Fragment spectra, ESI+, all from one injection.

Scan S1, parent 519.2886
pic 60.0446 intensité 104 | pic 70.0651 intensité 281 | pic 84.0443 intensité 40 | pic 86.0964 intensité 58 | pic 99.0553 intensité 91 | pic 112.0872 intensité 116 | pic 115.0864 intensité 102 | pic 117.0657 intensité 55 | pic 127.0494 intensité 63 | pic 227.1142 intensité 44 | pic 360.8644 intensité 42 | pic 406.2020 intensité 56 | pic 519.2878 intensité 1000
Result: Fragments with one fitting formula: 117.0657 C4H9N2O2+, 115.0864 C5H11N2O+, 112.0872 C5H10N3+, 99.0553 C4H7N2O+, 86.0964 C5H12N+, 84.0443 C4H6NO+, 70.0651 C4H8N+, 60.0446 C2H6NO+. tR 1.5 min.

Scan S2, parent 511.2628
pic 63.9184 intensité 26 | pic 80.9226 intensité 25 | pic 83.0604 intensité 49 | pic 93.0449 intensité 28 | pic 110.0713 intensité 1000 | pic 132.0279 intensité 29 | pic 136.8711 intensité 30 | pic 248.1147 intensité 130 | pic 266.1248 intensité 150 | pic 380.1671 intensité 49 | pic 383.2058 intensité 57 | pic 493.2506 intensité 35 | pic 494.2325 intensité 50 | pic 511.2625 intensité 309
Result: Tentative composition C21H35N8O7+. tR 1.5 min.
Peaks: 83.0604 C4H7N2+; 110.0713 C5H8N3+; 248.1147 C11H14N5O2+; 266.1248 C11H16N5O3+; 380.1671 C15H22N7O5+; 511.2625 precursor
Ranked candidates for C21H34N8O7 [M+H]+: CC(C)C(NC(=O)C(CCC(N)=O)NC(=O)C(CCC(N)=O)NC(=O)C(N)Cc1cnc[nH]1)C(=O)O (in silico) (0.04); CC(C)CC(NC(=O)C(CC(N)=O)NC(=O)C(CCC(N)=O)NC(=O)C(N)Cc1cnc[nH]1)C(=O)O (in silico) (0.04); CCC(C)C(NC(=O)C(CC(N)=O)NC(=O)C(CCC(N)=O)NC(=O)C(N)Cc1cnc[nH]1)C(=O)O (in silico) (0.03); something else (0.89)

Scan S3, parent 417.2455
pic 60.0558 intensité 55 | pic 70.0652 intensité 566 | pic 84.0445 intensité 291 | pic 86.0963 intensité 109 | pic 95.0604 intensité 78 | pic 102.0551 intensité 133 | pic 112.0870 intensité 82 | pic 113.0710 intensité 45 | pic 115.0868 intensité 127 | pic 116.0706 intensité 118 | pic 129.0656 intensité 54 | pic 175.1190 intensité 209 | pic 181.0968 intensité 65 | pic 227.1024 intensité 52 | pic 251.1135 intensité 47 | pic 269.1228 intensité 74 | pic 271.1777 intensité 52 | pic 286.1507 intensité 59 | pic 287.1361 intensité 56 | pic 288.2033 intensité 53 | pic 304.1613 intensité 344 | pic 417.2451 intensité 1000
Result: Tentatively Glu-Arg-Leu, CC(C)CC(NC(=O)C(CCCN=C(N)N)NC(=O)C(N)CCC(=O)O)C(=O)O or a related isomer (C17H32N6O6, [M+H]+). Likely class: Polypeptides. tR 1.7 min.
Peaks: 70.0652 C4H8N+; 84.0445 C4H6NO+; 86.0963 C5H12N+; 95.0604 C5H7N2+; 102.0551 C4H8NO2+; 112.0870 C5H10N3+; 113.0710 C5H9N2O+; 115.0868 C5H11N2O+; 116.0706 C5H10NO2+; 129.0656 C5H9N2O2+; 175.1190 C6H15N4O2+; 181.0968 C9H13N2O2+; 227.1024 C10H15N2O4+; 286.1507 C11H20N5O4+; 288.2033 C12H26N5O3+; 304.1613 C11H22N5O5+; 417.2451 precursor

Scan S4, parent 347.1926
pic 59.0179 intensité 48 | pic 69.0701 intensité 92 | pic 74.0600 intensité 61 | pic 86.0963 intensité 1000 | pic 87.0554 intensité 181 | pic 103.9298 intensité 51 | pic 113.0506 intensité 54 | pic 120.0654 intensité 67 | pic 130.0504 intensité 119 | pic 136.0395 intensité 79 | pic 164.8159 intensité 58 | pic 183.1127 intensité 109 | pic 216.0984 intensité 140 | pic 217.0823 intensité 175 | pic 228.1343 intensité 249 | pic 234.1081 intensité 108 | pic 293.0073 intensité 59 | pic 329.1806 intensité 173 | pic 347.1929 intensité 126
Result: Tentatively Ile-Asn-Thr, CCC(C)C(N)C(=O)NC(CC(N)=O)C(=O)NC(C(=O)O)C(C)O or a related isomer (C14H26N4O6, [M+H]+). Likely class: Polypeptides. tR 1.7 min.
Peaks: 69.0701 C5H9+; 74.0600 C3H8NO+; 86.0963 C5H12N+; 87.0554 C3H7N2O+; 120.0654 C4H10NO3+; 130.0504 C5H8NO3+; 136.0395 C7H6NO2+; 183.1127 C9H15N2O2+; 216.0984 C8H14N3O4+; 217.0823 C8H13N2O5+; 228.1343 C10H18N3O3+; 234.1081 C8H16N3O5+; 347.1929 precursor
Ranked candidates for C14H26N4O6 [M+H]+: Ile-Asn-Thr, CCC(C)C(N)C(=O)NC(CC(N)=O)C(=O)NC(C(=O)O)C(C)O (0.42); Leu-Asn-Thr, CC(C)CC(N)C(=O)NC(CC(N)=O)C(=O)NC(C(=O)O)C(C)O (0.07); something else (0.51)

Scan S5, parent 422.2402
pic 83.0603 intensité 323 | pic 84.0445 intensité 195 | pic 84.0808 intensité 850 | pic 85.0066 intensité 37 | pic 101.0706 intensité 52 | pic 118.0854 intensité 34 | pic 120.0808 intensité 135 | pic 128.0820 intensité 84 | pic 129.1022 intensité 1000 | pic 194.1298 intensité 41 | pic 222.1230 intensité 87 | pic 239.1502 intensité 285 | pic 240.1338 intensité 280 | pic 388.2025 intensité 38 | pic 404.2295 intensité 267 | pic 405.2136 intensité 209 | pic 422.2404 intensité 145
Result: Tentatively Gln-Lys-Phe, NCCCCC(NC(=O)C(N)CCC(N)=O)C(=O)NC(Cc1ccccc1)C(=O)O or a related isomer (C20H31N5O5, [M+H]+). Likely class: Polypeptides. tR 1.6 min.
Peaks: 83.0603 C4H7N2+; 84.0445 C4H6NO+; 84.0808 C5H10N+; 101.0706 C4H9N2O+; 120.0808 C8H10N+; 128.0820 C5H10N3O+; 129.1022 C6H13N2O+; 222.1230 C11H16N3O2+; 239.1502 C11H19N4O2+; 240.1338 C11H18N3O3+; 404.2295 C20H30N5O4+; 405.2136 C20H29N4O5+; 422.2404 precursor
Ranked candidates for C20H31N5O5 [M+H]+: Gln-Lys-Phe, NCCCCC(NC(=O)C(N)CCC(N)=O)C(=O)NC(Cc1ccccc1)C(=O)O (0.61); something else (0.39)

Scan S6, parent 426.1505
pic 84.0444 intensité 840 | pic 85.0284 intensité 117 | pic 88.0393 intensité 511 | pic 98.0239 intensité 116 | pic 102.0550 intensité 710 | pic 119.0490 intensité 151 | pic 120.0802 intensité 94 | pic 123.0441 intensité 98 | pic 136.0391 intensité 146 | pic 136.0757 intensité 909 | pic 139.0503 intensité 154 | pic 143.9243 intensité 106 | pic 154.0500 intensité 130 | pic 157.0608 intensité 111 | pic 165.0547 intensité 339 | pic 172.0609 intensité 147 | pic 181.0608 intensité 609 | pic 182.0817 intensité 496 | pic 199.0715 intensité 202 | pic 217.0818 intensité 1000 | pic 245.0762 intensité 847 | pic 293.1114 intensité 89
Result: Tentatively Asp-Glu-Tyr, NC(CC(=O)O)C(=O)NC(CCC(=O)O)C(=O)NC(Cc1ccc(O)cc1)C(=O)O or a related isomer (C18H23N3O9, [M+H]+). Likely class: Polypeptides. tR 1.6 min.
Peaks: 84.0444 C4H6NO+; 85.0284 C4H5O2+; 88.0393 C3H6NO2+; 98.0239 C4H4NO2+; 102.0550 C4H8NO2+; 119.0490 C8H7O+; 120.0802 C8H10N+; 123.0441 C7H7O2+; 136.0391 C7H6NO2+; 136.0757 C8H10NO+; 139.0503 C6H7N2O2+; 154.0500 C7H8NO3+; 157.0608 C6H9N2O3+; 165.0547 C9H9O3+; 172.0609 C7H10NO4+; 181.0608 C8H9N2O3+; 182.0817 C9H12NO3+; 199.0715 C8H11N2O4+; 217.0818 C8H13N2O5+; 245.0762 C9H13N2O6+
Ranked candidates for C18H23N3O9 [M+H]+: Asp-Glu-Tyr, NC(CC(=O)O)C(=O)NC(CCC(=O)O)C(=O)NC(Cc1ccc(O)cc1)C(=O)O (0.54); something else (0.46)

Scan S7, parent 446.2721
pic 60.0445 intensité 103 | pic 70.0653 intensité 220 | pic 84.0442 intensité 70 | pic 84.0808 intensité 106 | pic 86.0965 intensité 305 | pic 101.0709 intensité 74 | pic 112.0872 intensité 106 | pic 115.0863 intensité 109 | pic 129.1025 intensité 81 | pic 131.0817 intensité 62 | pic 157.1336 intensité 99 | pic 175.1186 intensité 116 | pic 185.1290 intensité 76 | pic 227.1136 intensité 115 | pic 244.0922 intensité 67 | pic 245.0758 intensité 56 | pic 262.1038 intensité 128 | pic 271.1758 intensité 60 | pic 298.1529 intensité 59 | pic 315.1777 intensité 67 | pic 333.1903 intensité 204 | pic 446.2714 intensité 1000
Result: Fragments with one fitting formula: 157.1336 C8H17N2O+, 131.0817 C5H11N2O2+, 129.1025 C6H13N2O+, 115.0863 C5H11N2O+, 112.0872 C5H10N3+, 101.0709 C4H9N2O+, 86.0965 C5H12N+, 84.0808 C5H10N+, 84.0442 C4H6NO+, 70.0653 C4H8N+, 60.0445 C2H6NO+. tR 1.5 min.

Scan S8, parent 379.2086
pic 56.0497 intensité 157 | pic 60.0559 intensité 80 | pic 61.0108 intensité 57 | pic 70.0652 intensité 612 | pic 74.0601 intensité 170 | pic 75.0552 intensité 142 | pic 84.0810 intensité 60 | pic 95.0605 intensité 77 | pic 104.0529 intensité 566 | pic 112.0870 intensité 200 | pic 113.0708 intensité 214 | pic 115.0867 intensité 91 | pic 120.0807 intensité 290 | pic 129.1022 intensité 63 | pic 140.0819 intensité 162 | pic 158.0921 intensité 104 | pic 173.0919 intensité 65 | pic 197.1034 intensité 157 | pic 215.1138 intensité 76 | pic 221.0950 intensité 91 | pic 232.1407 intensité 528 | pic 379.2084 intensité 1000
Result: Tentatively Gly-Arg-Phe, NCC(=O)NC(CCCN=C(N)N)C(=O)NC(Cc1ccccc1)C(=O)O or a related isomer (C17H26N6O4, [M+H]+). Likely class: Polypeptides. tR 1.6 min.
Peaks: 56.0497 C3H6N+; 70.0652 C4H8N+; 74.0601 C3H8NO+; 75.0552 C2H7N2O+; 84.0810 C5H10N+; 95.0605 C5H7N2+; 112.0870 C5H10N3+; 113.0708 C5H9N2O+; 115.0867 C5H11N2O+; 120.0807 C8H10N+; 129.1022 C6H13N2O+; 140.0819 C6H10N3O+; 158.0921 C6H12N3O2+; 173.0919 C7H13N2O3+; 197.1034 C8H13N4O2+; 215.1138 C8H15N4O3+; 221.0950 C14H11N3+•; 232.1407 C8H18N5O3+; 379.2084 precursor
Ranked candidates for C17H26N6O4 [M+H]+: Gly-Arg-Phe, NCC(=O)NC(CCCN=C(N)N)C(=O)NC(Cc1ccccc1)C(=O)O (0.67); something else (0.33)

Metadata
Source: Homo sapiens
Instrument: Q Exactive
Clinical group: cystic fibrosis
Treatment: after Trikafta
Dataset: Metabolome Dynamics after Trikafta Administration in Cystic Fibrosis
